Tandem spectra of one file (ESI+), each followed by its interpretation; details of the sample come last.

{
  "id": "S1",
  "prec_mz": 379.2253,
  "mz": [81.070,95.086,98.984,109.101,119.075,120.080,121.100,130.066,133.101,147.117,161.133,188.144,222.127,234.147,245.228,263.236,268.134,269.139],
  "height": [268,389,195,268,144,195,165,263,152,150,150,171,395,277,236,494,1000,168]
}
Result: Small ions: 161.133 C12H17+, 147.117 C11H15+, 133.101 C10H13+, 130.066 C9H8N+, 120.080 C8H10N+, 95.086 C7H11+, 81.070 C6H9+. Commonly read as 130.066 (indole methylene), 120.080 (phenylalanine immonium), though other structures fit. No confident formula. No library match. It comes off at 5.6 min.

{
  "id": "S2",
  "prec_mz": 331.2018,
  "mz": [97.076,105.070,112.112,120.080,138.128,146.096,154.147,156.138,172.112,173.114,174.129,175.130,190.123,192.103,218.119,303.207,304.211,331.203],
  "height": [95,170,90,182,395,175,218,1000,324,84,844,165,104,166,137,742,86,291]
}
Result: Tentative composition C19H27N2O3+. It comes off at 5.9 min.
Assigned peaks: 97.076 = C5H9N2+; 105.070 = C8H9+; 112.112 = C7H14N+; 120.080 = C8H10N+; 138.128 = C9H16N+; 146.096 = C10H12N+; 156.138 = C9H18NO+; 172.112 = C12H14N+; 174.129 = C12H16N+; 190.123 = C12H16NO+; 192.103 = C11H14NO2+; 303.207 = C18H27N2O2+ (CO lost); 331.203 = C19H27N2O3+ (precursor)

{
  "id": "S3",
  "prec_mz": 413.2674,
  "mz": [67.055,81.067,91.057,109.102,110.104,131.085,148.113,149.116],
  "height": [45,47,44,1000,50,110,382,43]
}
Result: Small ions: 131.085 C10H11+, 109.102 C8H13+. No confident formula. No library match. It comes off at 9.4 min.

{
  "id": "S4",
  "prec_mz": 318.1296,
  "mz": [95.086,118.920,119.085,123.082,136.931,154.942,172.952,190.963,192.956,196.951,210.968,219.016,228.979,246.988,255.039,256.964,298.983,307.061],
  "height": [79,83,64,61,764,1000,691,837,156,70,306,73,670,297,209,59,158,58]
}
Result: Small ions: 119.085 C9H11+. No confident formula. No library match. It comes off at 6.3 min.

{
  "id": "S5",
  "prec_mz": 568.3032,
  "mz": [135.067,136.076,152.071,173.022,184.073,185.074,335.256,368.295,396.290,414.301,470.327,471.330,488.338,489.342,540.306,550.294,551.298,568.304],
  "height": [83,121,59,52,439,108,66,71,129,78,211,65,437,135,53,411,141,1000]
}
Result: Neutral losses: H2O to 550.294, HPO3 to 488.338, H3PO4 to 470.327. Small ions: 152.071 C8H10NO2+, 136.076 C8H10NO+. Commonly read as 136.076 (tyrosine immonium), though other structures fit. No confident formula. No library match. It comes off at 7.1 min.

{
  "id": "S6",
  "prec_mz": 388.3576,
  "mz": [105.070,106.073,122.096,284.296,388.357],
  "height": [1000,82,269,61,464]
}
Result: Tentatively N-(2-phenylethyl)octadecanamide, CCCCCCCCCCCCCCCCCC(=O)NCCc1ccccc1 or a related isomer (C26H45NO, [M+H]+). This structure is predicted, not taken from a compound database. Class: Fatty Acyls. It comes off at 9.5 min.
Chance of each structure for C26H45NO [M+H]+: 0.68 N-(2-phenylethyl)octadecanamide, CCCCCCCCCCCCCCCCCC(=O)NCCc1ccccc1 (in silico); 0.32 other
Assigned peaks: 105.070 = C8H9+; 122.096 = C8H12N+; 284.296 = C18H38NO+; 388.357 = C26H46NO+ (precursor)

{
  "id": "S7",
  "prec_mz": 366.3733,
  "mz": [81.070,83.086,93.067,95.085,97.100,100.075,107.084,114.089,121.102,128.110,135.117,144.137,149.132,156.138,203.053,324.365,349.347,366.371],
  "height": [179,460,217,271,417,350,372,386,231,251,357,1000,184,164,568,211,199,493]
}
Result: Ion C24H48NO+, likely [M+H]+ of C24H47NO; structure open. A better scan would help confirm this. It comes off at 9.9 min.
Assigned peaks: 81.070 = C6H9+; 83.086 = C6H11+; 95.085 = C7H11+; 100.075 = C5H10NO+; 121.102 = C9H13+; 135.117 = C10H15+; 144.137 = C8H18NO+; 149.132 = C11H17+; 156.138 = C9H18NO+; 349.347 = C24H45O+ (NH3 lost); 366.371 = C24H48NO+ (precursor)

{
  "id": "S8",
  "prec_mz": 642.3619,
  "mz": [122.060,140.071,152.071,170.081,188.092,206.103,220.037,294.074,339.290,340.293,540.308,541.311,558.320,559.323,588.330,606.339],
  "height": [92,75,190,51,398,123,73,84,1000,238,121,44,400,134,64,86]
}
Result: Small ions: 152.071 C8H10NO2+, 140.071 C7H10NO2+. No confident formula. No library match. It comes off at 6.6 min.

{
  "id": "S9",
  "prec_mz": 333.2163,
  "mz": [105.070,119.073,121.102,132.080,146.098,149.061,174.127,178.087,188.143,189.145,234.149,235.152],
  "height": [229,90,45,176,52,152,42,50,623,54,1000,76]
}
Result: Ion C19H29N2O3+, likely [M+H]+ of C19H28N2O3; structure open. Class: Carboxylic acids and derivatives. It comes off at 5.3 min.
Chance of each structure for C19H28N2O3 [M+H]+: 0.15 CC(C)CC(NC(Cc1ccccc1)C(=O)O)C(=O)N1CCCC1 (in silico); 0.03 CC(C)CC(NC(Cc1ccccc1)C(=O)N1CCCC1)C(=O)O (in silico); 0.82 other
Assigned peaks: 105.070 = C8H9+; 178.087 = C10H12NO2+; 188.143 = C13H18N+; 234.149 = C14H20NO2+ (C5H9NO lost)

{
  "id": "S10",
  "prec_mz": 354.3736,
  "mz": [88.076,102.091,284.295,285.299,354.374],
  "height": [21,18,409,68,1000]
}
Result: Ion C23H48NO+, likely [M+H]+ of C23H47NO; structure open. Class: Fatty Acyls. It comes off at 9.7 min.
Chance of each structure for C23H47NO [M+H]+: 0.30 amylamine-C18:0, CCCCCCCCCCCCCCCCCC(=O)NCCCCC; 0.14 N-(3-methylbutyl)octadecanamide, CCCCCCCCCCCCCCCCCC(=O)NCCC(C)C; 0.05 CCCCCNC(=O)CCCCCCCCCCCCCCC(C)C (in silico); 0.04 CCCCCCCCCCCCCCCCCC(=O)NCC(C)CC (in silico); 0.47 other
Assigned peaks: 88.076 = C4H10NO+; 102.091 = C5H12NO+; 284.295 = C18H38NO+ (C5H10 lost); 354.374 = C23H48NO+ (precursor)

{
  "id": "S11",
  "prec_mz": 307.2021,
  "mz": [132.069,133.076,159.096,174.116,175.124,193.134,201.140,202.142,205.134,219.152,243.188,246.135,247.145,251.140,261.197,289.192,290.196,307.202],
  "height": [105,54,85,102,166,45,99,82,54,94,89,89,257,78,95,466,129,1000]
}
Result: Ion C17H27N2O3+, likely [M+H]+ of C17H26N2O3; structure open. It comes off at 5.8 min.
Assigned peaks: 133.076 = C8H9N2+; 175.124 = C11H15N2+; 193.134 = C11H17N2O+; 205.134 = C12H17N2O+; 247.145 = C14H19N2O2+ (C3H8O lost); 251.140 = C13H19N2O3+ (C4H8 lost); 261.197 = C16H25N2O+ (CH2O2 lost); 289.192 = C17H25N2O2+ (H2O lost); 307.202 = C17H27N2O3+ (precursor)

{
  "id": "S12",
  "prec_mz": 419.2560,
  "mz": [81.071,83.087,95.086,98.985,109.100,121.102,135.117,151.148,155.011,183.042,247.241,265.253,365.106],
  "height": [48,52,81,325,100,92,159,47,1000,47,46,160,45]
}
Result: Ion formula C21H40O6P+; adduct and structure open. Class: Glycerophospholipids. It comes off at 7.6 min.
Assigned peaks: 95.086 = C7H11+; 98.985 = H4O4P+; 109.100 = C8H13+; 121.102 = C9H13+; 135.117 = C10H15+; 151.148 = C11H19+; 155.011 = C3H8O5P+; 183.042 = C5H12O5P+; 265.253 = C18H33O+

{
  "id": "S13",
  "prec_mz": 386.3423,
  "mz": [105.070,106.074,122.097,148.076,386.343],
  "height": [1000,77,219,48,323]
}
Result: A weak lead: FA 18:1 amide of phenethylamine, C26H43NO, [M+H]+. It comes off at 9.1 min.
Assigned peaks: 105.070 = C8H9+; 122.097 = C8H12N+; 148.076 = C9H10NO+; 386.343 = C26H44NO+ (precursor)

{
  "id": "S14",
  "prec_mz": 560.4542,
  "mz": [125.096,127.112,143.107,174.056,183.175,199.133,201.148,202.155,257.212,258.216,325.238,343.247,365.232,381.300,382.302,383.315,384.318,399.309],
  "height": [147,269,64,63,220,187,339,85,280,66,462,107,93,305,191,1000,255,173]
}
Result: Small ions: 143.107 C8H15O2+, 127.112 C8H15O+. Tentative formulas, best first: C31H62NO7+, score 0.20. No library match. It comes off at 9.6 min.

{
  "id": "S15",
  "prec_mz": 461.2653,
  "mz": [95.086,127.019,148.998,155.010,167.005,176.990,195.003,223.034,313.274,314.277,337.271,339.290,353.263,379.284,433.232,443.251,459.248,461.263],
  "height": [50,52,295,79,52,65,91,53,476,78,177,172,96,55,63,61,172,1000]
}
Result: Tentatively CCCCCCCCCCCCCCCC(=O)OCC(O)COP(=O)(O)OCC or a related isomer (C21H43O7P, [M+Na]+). Class: Glycerophospholipids. It comes off at 7.5 min.
Chance of each structure for C21H43O7P [M+Na]+: 0.64 CCCCCCCCCCCCCCCC(=O)OCC(O)COP(=O)(O)OCC; 0.36 other
Assigned peaks: 95.086 = C7H11+; 148.998 = C2H7NaO4P+; 195.003 = C3H9NaO6P+; 223.034 = C5H13NaO6P+; 313.274 = C19H37O3+; 337.271 = C19H38NaO3+; 433.232 = C19H39NaO7P+ (C2H4 lost); 461.263 = C21H43NaO7P+ (precursor)

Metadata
Source given for the study: food metagenome
Mass spectrometer: maXis
Preparation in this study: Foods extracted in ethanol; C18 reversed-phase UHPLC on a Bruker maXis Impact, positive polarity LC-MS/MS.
Run details: method: C18 RP-UHPLC, positive mode, maXis Impact; extract: ethanol; dose: 1x dilution; material: food
Title: FOOD Project - Plate 1
Accession: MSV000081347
